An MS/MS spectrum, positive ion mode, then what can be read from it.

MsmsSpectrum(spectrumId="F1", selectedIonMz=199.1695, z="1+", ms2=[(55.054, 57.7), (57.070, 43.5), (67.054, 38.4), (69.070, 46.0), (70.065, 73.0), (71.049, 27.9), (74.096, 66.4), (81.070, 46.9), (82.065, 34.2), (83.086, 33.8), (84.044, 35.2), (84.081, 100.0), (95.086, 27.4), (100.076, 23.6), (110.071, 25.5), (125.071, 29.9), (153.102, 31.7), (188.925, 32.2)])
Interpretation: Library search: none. Formula: undetermined. Fragments with one fitting formula: 95.086 C7H11+, 83.086 C6H11+, 81.070 C6H9+, 71.049 C4H7O+, 69.070 C5H9+, 67.054 C5H7+, 57.070 C4H9+, 55.054 C4H7+. tR 63 s.

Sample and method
Organism: Mus musculus
Acquired on: Q Exactive
Study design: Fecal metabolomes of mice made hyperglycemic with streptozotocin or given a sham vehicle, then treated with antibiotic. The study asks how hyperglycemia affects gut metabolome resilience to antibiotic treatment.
Strain: C57BL/6J
Method: Q Exactive
Material: feces
Dataset: Hyperglycemic Gut Antibiotic Resilience
Repository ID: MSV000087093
